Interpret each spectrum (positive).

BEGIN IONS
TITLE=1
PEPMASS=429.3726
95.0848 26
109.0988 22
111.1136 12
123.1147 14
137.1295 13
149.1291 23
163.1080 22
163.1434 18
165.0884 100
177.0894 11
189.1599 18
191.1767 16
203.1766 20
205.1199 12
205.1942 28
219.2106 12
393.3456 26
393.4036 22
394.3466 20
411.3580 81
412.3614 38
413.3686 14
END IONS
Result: Mass differences fit H2O to 411.3580. Ranked ion formulas (unconfirmed): C24H49N2O4+, score 0.17. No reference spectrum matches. RT = 16.7 min

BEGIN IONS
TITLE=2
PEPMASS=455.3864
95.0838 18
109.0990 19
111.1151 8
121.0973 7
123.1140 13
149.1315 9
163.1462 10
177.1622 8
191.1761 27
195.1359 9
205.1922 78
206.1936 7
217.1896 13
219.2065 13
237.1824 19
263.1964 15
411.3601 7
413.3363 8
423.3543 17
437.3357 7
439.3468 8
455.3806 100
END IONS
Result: Low-mass fragments fit 111.1151 C8H15+. Ranked ion formulas (unconfirmed): C26H51N2O4+, score 0.16. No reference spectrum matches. RT = 16.3 min

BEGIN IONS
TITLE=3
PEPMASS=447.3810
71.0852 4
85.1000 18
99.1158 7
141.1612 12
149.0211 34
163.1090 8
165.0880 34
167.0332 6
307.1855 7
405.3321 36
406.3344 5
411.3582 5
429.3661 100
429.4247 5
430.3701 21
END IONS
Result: Ion formula C29H51O3+; adduct and structure open. A better scan would help confirm this. RT = 16.5 min

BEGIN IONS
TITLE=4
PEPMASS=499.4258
83.0813 11
111.1120 11
135.1183 14 C10H15+
149.1281 18
161.1302 10
177.1612 12
191.1765 22
203.1402 10 C14H19O+
205.1969 14
405.3434 12 C25H45N2O2+
423.3526 100
441.3666 10 C30H49O2+
458.3863 17
463.4506 19
464.4520 26
465.4018 15
481.3954 16
481.4070 16
482.4041 19
483.3785 19
483.4304 11
499.4213 54 precursor
END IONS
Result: Tentative composition C32H55N2O2+. This ion alone may not settle the call. RT = 16.4 min

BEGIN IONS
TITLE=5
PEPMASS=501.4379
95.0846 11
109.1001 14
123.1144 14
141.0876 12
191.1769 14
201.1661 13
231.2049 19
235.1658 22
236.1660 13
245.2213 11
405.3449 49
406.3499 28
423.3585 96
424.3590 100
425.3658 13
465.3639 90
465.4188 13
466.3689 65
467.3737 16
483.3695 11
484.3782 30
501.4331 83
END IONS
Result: Mass differences fit 2 H2O to 465.4188. No confident formula. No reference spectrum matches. RT = 16.3 min

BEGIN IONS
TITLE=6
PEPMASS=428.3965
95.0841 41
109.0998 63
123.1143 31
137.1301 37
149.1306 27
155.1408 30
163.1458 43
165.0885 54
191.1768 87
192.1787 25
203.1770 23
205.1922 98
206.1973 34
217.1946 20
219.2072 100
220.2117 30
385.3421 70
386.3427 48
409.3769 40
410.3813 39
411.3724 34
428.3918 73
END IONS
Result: Ion C30H51O+, likely [M+H]+ of C30H50O; structure open. What was isolated is the M+1 isotope of that ion. RT = 16.8 min

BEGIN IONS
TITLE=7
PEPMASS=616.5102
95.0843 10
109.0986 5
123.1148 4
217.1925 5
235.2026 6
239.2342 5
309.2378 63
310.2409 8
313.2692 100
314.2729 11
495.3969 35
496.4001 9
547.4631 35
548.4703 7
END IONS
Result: Tentative composition C35H70NO7+. A better scan would help confirm this. Much of the strong signal is not assigned to this ion. RT = 16.4 min

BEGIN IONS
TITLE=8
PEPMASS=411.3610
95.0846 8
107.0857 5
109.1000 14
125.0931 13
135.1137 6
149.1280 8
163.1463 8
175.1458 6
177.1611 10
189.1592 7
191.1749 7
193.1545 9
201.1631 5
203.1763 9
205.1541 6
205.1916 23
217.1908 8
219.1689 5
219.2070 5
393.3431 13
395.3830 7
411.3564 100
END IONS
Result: Ion formula C29H47O+; adduct and structure open. A better scan would help confirm this. RT = 16.4 min

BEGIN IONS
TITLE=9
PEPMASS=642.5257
109.1002 27 C8H13+
135.1132 39
149.1329 20
163.1460 25 C12H19+
169.1205 27 C10H17O2+
189.1640 20
205.2026 19
215.1796 19 C16H23+
261.2184 52 C18H29O+
277.2134 21 C18H29O2+
309.2397 33 C19H33O3+
311.2536 31
313.2696 100 C19H37O3+
314.2762 32
335.2588 67 C21H35O3+
339.2856 43 C21H39O3+
407.3555 23 C26H47O3+
409.3734 24
465.3499 22
493.3845 46
573.4791 49
591.4992 33
END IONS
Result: Tentative composition C37H72NO7+. A better scan would help confirm this. RT = 16.7 min

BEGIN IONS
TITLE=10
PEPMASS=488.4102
95.0856 10 C7H11+
109.0990 11
149.1311 20
157.1202 6 C9H17O2+
181.1196 6
189.1604 9
191.1771 16
203.1759 10
205.1917 25
217.1924 13
219.2070 10
247.1670 8 C16H23O2+
251.1963 9
421.3407 10 C30H45O+
439.3529 54 C30H47O2+
440.3539 10
441.3652 8
453.3669 74 C31H49O2+
454.3659 15 C30H48NO2+
470.3752 7
471.3799 100 C31H51O3+
472.3845 19
END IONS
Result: Ion C31H54NO3+, likely [M+NH4]+ of C31H50O3; structure open. RT = 16.7 min

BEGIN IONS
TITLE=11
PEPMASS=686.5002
91.0527 7 C7H7+
95.0478 7 C6H7O+
119.0837 8 C9H11+
123.0419 11 C7H7O2+
135.0781 5
147.0426 100 C9H7O2+
147.0787 48 C10H11O+
148.0439 5
163.0732 16 C10H11O2+
165.0526 4 C9H9O3+
END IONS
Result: Tentative composition C41H68NO7+. A better scan would help confirm this. RT = 16.8 min

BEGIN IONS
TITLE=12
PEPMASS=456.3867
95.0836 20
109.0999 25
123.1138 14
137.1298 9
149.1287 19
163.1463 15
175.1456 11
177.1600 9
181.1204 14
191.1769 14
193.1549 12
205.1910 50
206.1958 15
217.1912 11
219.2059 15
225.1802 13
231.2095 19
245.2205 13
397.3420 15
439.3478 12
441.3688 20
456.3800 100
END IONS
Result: Tentative composition C30H50NO2+. This ion alone may not settle the call. RT = 16.4 min

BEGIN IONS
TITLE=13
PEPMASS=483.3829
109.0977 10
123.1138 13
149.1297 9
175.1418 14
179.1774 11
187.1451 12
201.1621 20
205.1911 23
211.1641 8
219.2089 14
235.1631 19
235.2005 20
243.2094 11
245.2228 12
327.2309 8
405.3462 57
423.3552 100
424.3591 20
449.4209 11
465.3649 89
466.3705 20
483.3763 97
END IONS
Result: Ion formula C32H51O3+; adduct and structure open. Much of the strong signal is not assigned to this ion. RT = 16.3 min

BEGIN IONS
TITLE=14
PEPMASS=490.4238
95.0851 11 C7H11+
109.0985 16
123.1150 8 C9H15+
163.1451 10
191.1762 10
195.1360 12 C12H19O2+
205.1936 51
209.1502 12
217.1920 9
219.2067 19
237.1810 11
249.1811 12
251.1939 7
263.2001 7 C17H27O2+
269.2051 7
331.2915 7
441.3634 7
443.3823 21 C30H51O2+
455.3828 33 C31H51O2+
473.3940 100 C31H53O3+
474.3972 20
490.4205 14 precursor
END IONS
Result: Ion C31H56NO3+, likely [M+NH4]+ of C31H52O3; structure open. A better scan would help confirm this. RT = 16.8 min

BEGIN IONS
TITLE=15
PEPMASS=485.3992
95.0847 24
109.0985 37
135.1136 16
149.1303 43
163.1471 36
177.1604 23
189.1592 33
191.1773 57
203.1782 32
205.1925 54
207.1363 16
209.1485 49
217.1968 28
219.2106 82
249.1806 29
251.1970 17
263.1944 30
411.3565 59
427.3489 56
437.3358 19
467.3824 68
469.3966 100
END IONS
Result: Ranked ion formulas (unconfirmed): C27H53N2O5+, score 0.09. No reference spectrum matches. RT = 16.7 min

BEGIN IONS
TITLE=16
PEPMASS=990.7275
81.0692 60 C6H9+
91.0529 57 C7H7+
93.0683 55 C7H9+
95.0852 65 C7H11+
105.0686 72 C8H9+
107.0835 63 C8H11+
109.0993 100 C8H13+
119.0846 76 C9H11+
121.0981 62
131.0844 77 C10H11+
133.0986 58
145.1023 55 C11H13+
147.1157 78 C11H15+
149.1321 87
159.1153 58 C12H15+
173.1248 61
259.2028 74 C18H27O+
261.2181 75 C18H29O+
275.2007 53 C18H27O2+
277.2141 58 C18H29O2+
529.3824 55
990.7173 60 precursor
END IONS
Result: Tentative composition C57H100NO12+. RT = 16.8 min

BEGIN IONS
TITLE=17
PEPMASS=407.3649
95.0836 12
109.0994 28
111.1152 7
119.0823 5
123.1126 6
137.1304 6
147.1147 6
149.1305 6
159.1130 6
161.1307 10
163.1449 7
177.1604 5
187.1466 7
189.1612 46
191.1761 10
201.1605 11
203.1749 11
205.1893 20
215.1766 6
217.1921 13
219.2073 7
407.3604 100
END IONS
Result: Low-mass fragments fit 111.1152 C8H15+. Ranked ion formulas (unconfirmed): C25H47N2O2+, score 0.33. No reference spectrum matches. RT = 16.4 min

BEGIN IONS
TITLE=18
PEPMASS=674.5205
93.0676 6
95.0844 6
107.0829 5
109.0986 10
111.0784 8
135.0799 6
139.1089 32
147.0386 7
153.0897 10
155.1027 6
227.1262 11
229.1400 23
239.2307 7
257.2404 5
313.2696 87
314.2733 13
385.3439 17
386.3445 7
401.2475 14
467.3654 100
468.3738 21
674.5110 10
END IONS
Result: Ion formula C37H72NO9+; adduct and structure open. A better scan would help confirm this. Much of the strong signal is not assigned to this ion. RT = 16.4 min

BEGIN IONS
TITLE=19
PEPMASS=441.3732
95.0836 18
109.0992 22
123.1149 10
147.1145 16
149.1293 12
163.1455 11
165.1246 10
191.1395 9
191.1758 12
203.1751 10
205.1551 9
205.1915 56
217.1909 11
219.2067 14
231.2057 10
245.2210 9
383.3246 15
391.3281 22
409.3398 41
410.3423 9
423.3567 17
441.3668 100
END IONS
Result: Ion formula C30H49O2+; adduct and structure open. A better scan would help confirm this. Much of the strong signal is not assigned to this ion. RT = 16.3 min

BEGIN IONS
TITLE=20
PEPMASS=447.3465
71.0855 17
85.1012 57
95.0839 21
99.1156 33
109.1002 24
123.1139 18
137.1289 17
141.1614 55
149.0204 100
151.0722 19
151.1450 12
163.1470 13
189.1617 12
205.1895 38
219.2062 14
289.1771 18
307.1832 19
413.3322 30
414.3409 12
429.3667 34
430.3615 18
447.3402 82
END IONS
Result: Ion formula C28H47O4+; adduct and structure open. Much of the strong signal is not assigned to this ion. RT = 16.6 min

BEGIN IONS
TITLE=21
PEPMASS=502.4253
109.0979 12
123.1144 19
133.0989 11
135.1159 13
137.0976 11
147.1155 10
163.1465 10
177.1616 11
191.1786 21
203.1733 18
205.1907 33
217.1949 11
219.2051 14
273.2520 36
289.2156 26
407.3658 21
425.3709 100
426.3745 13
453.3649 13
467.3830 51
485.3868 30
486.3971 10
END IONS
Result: Tentative composition C32H56NO3+. Much of the strong signal is not assigned to this ion. RT = 16.8 min

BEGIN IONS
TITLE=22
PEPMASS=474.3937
109.0990 8
135.1134 11
177.1599 58
191.1764 17
203.1416 7 C14H19O+
205.1963 12
219.2085 7 C16H27+
229.1561 28 C16H21O+
233.1515 7 C15H21O2+
387.3175 23
388.3279 8
407.3247 36
408.3292 8
425.3397 26 C29H45O2+
432.3483 8 C27H46NO3+
439.3472 10
443.3506 43 C29H47O3+
444.3437 12 C28H46NO3+
455.3466 7
456.3874 10 C30H50NO2+
457.3628 100 C30H49O3+
458.3628 16 C29H48NO3+
END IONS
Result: Tentative composition C30H52NO3+. RT = 16.4 min.
Candidates for C30H48O3 [M+NH4]+, with the chance of each: Betulinic Acid, C=C(C)C1CCC2(C(=O)O)CCC3(C)C(CCC4C5(C)CCC(O)C(C)(C)C5CCC43C)C12: 0.13; Oleanolic acid, CC1(C)CCC2(C(=O)O)CCC3(C)C(=CCC4C5(C)CCC(O)C(C)(C)C5CCC43C)C2C1: 0.08; Ursolic acid, CC1CCC2(C(=O)O)CCC3(C)C(=CCC4C5(C)CCC(O)C(C)(C)C5CCC43C)C2C1C: 0.07; other: 0.72

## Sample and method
Species: Euphorbia platyclada
Instrument: Maxis II q-TOF
Preparation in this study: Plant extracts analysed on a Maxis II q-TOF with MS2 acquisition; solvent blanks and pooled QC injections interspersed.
Title: Various plant parts
